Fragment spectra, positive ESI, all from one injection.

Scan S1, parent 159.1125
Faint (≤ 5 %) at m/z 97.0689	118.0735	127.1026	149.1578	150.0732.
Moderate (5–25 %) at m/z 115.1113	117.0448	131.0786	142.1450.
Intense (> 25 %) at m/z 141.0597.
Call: The ion is C7H15N2O2+. A better scan would help confirm this. Some main peaks are unassigned, so the spectrum may be mixed. Retention 435 s. Energy setting: 35.

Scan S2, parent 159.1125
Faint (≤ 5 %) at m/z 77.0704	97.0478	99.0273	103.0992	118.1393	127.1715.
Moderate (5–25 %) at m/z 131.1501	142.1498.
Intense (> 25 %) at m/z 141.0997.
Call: The ion is C7H15N2O2+. A better scan would help confirm this. Retention 422 s. Energy setting: 35.

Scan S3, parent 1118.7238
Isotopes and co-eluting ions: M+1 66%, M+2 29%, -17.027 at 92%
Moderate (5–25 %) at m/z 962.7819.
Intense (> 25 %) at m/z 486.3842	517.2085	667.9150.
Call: Ion formula probably C60H96N9O11+. Another ion of the same compound would help confirm this. Estimated probability 0.74. Retention 552 s. Energy setting: 35.

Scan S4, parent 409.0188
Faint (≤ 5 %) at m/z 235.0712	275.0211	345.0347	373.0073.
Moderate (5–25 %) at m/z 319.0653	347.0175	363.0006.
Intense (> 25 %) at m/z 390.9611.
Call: Likely inorganic or metal-containing ion. A better scan would help confirm this. Estimated probability 0.78. Retention 500 s. Energy setting: 35.

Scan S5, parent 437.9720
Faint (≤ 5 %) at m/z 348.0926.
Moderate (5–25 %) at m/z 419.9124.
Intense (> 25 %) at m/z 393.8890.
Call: Likely inorganic or metal-containing ion. A better scan would help confirm this. Estimated probability 0.78. Retention 614 s. Energy setting: 35.

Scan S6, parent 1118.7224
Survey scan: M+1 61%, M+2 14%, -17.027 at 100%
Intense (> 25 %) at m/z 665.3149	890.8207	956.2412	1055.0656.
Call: Ion formula probably C60H96N9O11+. Another ion of the same compound would help confirm this. Some main peaks are unassigned, so the spectrum may be mixed. Retention 511 s. Energy setting: 35.

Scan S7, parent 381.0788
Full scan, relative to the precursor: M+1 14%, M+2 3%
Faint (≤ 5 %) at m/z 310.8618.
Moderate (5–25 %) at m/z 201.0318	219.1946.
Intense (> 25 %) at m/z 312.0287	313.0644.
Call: Likely inorganic or metal-containing ion. A better scan would help confirm this. Estimated probability 0.78. Retention 400 s. Energy setting: 35.

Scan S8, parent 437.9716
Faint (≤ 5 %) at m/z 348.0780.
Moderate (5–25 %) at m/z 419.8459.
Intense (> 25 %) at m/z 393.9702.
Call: Likely inorganic or metal-containing ion. A better scan would help confirm this. Estimated probability 0.78. Retention 612 s. Energy setting: 35.

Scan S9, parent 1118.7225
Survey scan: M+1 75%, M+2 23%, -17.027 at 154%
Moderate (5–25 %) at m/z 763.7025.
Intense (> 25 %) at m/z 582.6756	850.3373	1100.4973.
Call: Ion formula probably C60H96N9O11+. Another ion of the same compound would help confirm this. Some main peaks are unassigned, so the spectrum may be mixed. Retention 506 s. Energy setting: 35.

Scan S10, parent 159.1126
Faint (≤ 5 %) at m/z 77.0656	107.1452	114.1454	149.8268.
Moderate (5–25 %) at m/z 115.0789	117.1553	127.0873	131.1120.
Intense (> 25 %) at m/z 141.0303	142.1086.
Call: Ion formula probably C7H15N2O2+. A better scan would help confirm this. Some main peaks are unassigned, so the spectrum may be mixed. Retention 443 s. Energy setting: 35.

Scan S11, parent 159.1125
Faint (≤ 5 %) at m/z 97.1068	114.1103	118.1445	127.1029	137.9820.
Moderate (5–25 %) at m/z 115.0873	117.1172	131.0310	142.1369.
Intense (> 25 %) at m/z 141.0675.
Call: The ion is C7H15N2O2+. A better scan would help confirm this. Some main peaks are unassigned, so the spectrum may be mixed. Retention 426 s. Energy setting: 35.

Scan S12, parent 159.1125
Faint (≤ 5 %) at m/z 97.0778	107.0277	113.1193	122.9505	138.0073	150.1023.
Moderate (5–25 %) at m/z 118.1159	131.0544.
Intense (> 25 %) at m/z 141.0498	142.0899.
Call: The ion is C7H15N2O2+. A better scan would help confirm this. Some main peaks are unassigned, so the spectrum may be mixed. Retention 440 s. Energy setting: 35.

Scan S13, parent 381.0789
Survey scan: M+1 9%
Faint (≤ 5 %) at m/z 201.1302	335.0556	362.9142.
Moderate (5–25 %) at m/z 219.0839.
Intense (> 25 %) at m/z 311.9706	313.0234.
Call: Likely inorganic or metal-containing ion. A better scan would help confirm this. Estimated probability 0.78. Retention 402 s. Energy setting: 35.

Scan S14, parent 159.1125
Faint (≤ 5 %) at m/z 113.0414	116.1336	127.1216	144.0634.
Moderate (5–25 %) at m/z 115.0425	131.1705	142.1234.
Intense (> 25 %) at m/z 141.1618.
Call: The ion is C7H15N2O2+. A better scan would help confirm this. Some main peaks are unassigned, so the spectrum may be mixed. Retention 424 s. Energy setting: 35.

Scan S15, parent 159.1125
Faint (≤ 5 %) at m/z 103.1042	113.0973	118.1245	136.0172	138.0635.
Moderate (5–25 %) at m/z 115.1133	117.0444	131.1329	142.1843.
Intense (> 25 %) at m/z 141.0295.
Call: The ion is C7H15N2O2+. A better scan would help confirm this. Some main peaks are unassigned, so the spectrum may be mixed. Retention 427 s. Energy setting: 35.

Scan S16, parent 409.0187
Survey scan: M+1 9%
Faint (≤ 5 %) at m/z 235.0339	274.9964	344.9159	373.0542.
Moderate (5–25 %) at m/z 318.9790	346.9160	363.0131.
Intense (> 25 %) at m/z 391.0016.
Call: Likely inorganic or metal-containing ion. A better scan would help confirm this. Estimated probability 0.78. Retention 615 s. Energy setting: 35.

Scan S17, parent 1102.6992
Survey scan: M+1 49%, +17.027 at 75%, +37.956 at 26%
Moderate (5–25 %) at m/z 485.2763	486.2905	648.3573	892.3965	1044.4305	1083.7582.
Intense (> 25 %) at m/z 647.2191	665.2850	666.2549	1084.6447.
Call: [M+H]+ of C60H92N8O11; a weak lead is Aureobasidin A, CCC(C)C1NC(=O)C2CCCN2C(=O)C(Cc2ccccc2)N(C)C(=O)C(Cc2ccccc2)NC(=O)C(C(C)C)N(C)C(=O)C(C(C)CC)OC(=O)C(C(C)(C)O)N(C)C(=O)C(CC(C)C)NC(=O)C(C(C)C)N(C)C1=O or something close to it. The selected precursor is its M+1 isotope peak. Estimated probability 0.52. Retention 437 s. Energy setting: 35.

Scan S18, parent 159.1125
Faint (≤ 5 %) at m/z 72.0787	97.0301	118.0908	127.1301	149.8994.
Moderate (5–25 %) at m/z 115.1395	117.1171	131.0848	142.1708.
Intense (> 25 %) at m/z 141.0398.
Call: The ion is C7H15N2O2+. A better scan would help confirm this. Some main peaks are unassigned, so the spectrum may be mixed. Retention 430 s. Energy setting: 35.

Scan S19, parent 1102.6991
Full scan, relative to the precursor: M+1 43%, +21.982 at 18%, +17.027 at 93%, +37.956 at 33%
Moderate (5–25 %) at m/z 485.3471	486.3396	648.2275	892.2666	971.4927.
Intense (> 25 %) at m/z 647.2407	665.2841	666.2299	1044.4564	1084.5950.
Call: [M+H]+ of C60H92N8O11; a weak lead is Aureobasidin A, CCC(C)C1NC(=O)C2CCCN2C(=O)C(Cc2ccccc2)N(C)C(=O)C(Cc2ccccc2)NC(=O)C(C(C)C)N(C)C(=O)C(C(C)CC)OC(=O)C(C(C)(C)O)N(C)C(=O)C(CC(C)C)NC(=O)C(C(C)C)N(C)C1=O or something close to it. The selected precursor is its M+1 isotope peak. Estimated probability 0.52. Retention 452 s. Energy setting: 35.

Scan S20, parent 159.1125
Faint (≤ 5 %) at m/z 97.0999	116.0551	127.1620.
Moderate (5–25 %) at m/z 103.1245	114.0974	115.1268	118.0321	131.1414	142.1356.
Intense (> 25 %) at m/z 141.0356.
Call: The ion is C7H15N2O2+. A better scan would help confirm this. Some main peaks are unassigned, so the spectrum may be mixed. Retention 436 s. Energy setting: 35.

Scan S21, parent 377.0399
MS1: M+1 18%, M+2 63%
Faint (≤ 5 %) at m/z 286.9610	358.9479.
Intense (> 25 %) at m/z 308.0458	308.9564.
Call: Likely inorganic or metal-containing ion. Estimated probability 0.65. Retention 425 s. Energy setting: 35.

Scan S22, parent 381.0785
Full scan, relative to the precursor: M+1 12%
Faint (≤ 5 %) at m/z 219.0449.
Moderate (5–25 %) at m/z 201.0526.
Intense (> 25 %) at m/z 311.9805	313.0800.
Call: Likely inorganic or metal-containing ion. A better scan would help confirm this. Estimated probability 0.78. Retention 405 s. Energy setting: 35.

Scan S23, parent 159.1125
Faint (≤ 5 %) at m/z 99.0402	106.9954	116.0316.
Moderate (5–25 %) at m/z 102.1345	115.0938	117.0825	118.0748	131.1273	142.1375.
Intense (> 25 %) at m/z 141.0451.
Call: The ion is C7H15N2O2+. A better scan would help confirm this. Some main peaks are unassigned, so the spectrum may be mixed. Retention 438 s. Energy setting: 35.

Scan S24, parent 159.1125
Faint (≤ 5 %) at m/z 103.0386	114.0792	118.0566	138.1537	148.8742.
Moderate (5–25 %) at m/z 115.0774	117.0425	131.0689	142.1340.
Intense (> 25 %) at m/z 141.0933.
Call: The ion is C7H15N2O2+. A better scan would help confirm this. Some main peaks are unassigned, so the spectrum may be mixed. Retention 429 s. Energy setting: 35.

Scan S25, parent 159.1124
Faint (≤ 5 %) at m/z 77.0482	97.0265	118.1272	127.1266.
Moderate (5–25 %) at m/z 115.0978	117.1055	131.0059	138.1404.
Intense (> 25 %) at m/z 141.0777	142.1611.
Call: The ion is C7H15N2O2+. A better scan would help confirm this. Estimated probability 0.92. The spectrum may be mixed. Retention 444 s. Energy setting: 35.

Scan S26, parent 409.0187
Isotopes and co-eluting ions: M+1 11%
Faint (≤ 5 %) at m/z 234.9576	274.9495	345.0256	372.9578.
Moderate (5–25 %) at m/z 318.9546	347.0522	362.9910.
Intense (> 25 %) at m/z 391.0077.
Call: Likely inorganic or metal-containing ion. A better scan would help confirm this. Estimated probability 0.78. Retention 614 s. Energy setting: 35.

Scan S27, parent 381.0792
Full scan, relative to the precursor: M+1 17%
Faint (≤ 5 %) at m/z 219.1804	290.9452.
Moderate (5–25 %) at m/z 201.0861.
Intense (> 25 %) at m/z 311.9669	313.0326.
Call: Likely inorganic or metal-containing ion. A better scan would help confirm this. Estimated probability 0.78. Retention 404 s. Energy setting: 35.

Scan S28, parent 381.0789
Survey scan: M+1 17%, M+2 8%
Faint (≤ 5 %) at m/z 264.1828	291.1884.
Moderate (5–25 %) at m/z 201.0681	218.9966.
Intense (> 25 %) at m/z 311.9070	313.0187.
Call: Likely inorganic or metal-containing ion. A better scan would help confirm this. Estimated probability 0.78. Retention 397 s. Energy setting: 35.

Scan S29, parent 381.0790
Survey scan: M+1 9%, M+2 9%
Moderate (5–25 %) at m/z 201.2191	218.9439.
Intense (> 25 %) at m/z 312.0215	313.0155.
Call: Likely inorganic or metal-containing ion. A better scan would help confirm this. Estimated probability 0.78. Retention 398 s. Energy setting: 35.

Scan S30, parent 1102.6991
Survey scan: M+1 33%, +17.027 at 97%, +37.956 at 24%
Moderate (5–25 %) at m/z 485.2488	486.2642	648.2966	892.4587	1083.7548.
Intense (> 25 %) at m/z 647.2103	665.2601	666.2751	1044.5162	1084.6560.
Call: [M+H]+ of C60H92N8O11; a weak lead is Aureobasidin A, CCC(C)C1NC(=O)C2CCCN2C(=O)C(Cc2ccccc2)N(C)C(=O)C(Cc2ccccc2)NC(=O)C(C(C)C)N(C)C(=O)C(C(C)CC)OC(=O)C(C(C)(C)O)N(C)C(=O)C(CC(C)C)NC(=O)C(C(C)C)N(C)C1=O or something close to it. The selected precursor is its M+1 isotope peak. Estimated probability 0.52. Retention 466 s. Energy setting: 35.

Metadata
Organism listed for the study: Brassica oleracea var. capitata
MS platform: LTQ-FT (Thermo Fisher Scientific)
Sample: organism: Brassica oleracea var. capitata; tissue: leaf; cultivar: Teruyoshi
Project: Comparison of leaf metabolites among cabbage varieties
